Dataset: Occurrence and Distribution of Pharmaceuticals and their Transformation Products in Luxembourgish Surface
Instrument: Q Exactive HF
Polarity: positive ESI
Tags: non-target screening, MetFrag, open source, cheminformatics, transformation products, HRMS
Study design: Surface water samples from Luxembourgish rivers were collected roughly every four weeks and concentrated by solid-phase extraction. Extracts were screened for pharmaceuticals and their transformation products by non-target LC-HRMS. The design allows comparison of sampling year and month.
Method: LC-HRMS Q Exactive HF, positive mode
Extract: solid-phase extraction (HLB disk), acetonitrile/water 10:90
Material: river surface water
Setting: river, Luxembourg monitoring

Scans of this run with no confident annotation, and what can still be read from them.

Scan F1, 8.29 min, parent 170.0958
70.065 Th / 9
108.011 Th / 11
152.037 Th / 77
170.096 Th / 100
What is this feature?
Probably not a sample metabolite as such: calcium adduct ion, CaC6H16N3+. Estimated probability 0.72.

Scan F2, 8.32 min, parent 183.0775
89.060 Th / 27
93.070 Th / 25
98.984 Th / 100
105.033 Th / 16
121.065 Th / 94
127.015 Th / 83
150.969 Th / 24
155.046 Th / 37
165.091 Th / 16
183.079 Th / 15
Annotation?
[M+H]+ of C6H15O4P; a weak lead is Triethyl phosphate, CCOP(=O)(OCC)OCC or something close to it.

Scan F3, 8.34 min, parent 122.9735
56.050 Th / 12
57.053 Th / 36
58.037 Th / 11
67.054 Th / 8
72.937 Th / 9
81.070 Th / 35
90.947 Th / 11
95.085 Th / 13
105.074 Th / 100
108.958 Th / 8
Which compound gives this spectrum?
Losses from the precursor: CH4O to 90.947.

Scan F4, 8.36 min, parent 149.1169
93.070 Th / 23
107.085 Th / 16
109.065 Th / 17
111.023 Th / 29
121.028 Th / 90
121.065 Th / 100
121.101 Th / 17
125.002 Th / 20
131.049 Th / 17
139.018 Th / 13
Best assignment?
Not annotated.

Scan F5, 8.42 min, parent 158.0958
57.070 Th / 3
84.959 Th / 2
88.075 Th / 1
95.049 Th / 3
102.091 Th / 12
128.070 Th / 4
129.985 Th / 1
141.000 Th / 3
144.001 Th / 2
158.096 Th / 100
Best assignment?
By mass alone: 57.070 C4H9+.

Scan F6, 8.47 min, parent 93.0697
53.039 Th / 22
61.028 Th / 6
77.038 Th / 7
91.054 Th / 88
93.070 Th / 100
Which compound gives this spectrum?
Composition C7H9+; not identified further.

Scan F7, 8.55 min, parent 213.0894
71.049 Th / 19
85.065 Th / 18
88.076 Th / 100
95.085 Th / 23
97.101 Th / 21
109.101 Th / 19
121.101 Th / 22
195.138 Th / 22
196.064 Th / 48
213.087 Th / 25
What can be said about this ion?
Losses from the precursor: NH3 to 196.064. By mass alone: 121.101 C9H13+, 109.101 C8H13+, 95.085 C7H11+, 88.076 C4H10NO+, 85.065 C5H9O+, 71.049 C4H7O+. Tentative formulas, best first: C6H17N2O4S+ 0.18.

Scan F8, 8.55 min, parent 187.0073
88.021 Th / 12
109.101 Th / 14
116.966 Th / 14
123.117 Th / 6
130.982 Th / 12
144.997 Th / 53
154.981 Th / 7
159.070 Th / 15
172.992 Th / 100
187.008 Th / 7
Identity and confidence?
Losses from the precursor: C2H2O to 144.997.

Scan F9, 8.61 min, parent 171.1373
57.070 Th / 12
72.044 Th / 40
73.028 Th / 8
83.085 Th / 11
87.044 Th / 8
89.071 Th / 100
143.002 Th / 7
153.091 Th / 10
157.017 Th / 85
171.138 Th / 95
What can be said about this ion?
Likely formula C10H18O2 ([M+H]+, ion C10H19O2+).

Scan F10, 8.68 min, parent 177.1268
59.049 Th / 14 = C3H7O+
121.101 Th / 3 = C9H13+
131.085 Th / 4 = C10H11+
135.080 Th / 2 = C9H11O+
135.117 Th / 3 = C10H15+
149.023 Th / 21
149.096 Th / 4 = C10H13O+
159.080 Th / 8
159.116 Th / 10 = C12H15+
177.127 Th / 100 = C12H17O+ (precursor)
Identity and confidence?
Composition C12H17O+; not identified further. Estimated probability 1.00.

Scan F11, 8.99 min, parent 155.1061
67.054 Th / 25 = C5H7+
95.085 Th / 39 = C7H11+
98.984 Th / 78
104.963 Th / 44
108.959 Th / 26
109.101 Th / 100 = C8H13+
122.974 Th / 57
136.989 Th / 31
137.096 Th / 29 = C9H13O+
155.106 Th / 51 = C9H15O2+ (precursor)
Identity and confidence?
Likely formula C9H14O2 ([M+H]+, ion C9H15O2+). Estimated probability 0.87.

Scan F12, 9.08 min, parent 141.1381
55.054 Th / 2 = C4H7+
59.060 Th / 20 = C2H7N2+
81.070 Th / 4 = C6H9+
83.085 Th / 4 = C6H11+
85.028 Th / 2
95.049 Th / 2
95.085 Th / 14 = C7H11+
97.065 Th / 2
123.080 Th / 4
141.138 Th / 100 = C8H17N2+ (precursor)
Which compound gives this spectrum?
Likely formula C8H16N2 ([M+H]+, ion C8H17N2+). Estimated probability 0.87.
Ranked candidates for C8H16N2 [M+H]+: N'-cyclohexylethanimidamide, CC(N)=NC1CCCCC1 (0.13); none of these (0.87)

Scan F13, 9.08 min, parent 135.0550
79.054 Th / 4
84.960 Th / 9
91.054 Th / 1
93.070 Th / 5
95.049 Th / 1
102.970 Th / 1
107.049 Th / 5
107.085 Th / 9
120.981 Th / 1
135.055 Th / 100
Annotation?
Composition C7H7N2O+; not identified further. A better scan would help confirm this.

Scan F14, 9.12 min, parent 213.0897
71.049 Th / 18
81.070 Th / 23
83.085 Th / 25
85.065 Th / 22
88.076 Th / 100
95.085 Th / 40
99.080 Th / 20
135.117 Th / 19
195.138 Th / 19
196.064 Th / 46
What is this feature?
Losses from the precursor: NH3 to 196.064. By mass alone: 135.117 C10H15+, 99.080 C6H11O+, 95.085 C7H11+, 88.076 C4H10NO+, 85.065 C5H9O+, 83.085 C6H11+, 81.070 C6H9+, 71.049 C4H7O+.

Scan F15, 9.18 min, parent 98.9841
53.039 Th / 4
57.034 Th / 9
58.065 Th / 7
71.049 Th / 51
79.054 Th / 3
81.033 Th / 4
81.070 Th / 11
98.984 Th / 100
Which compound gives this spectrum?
Unassigned.
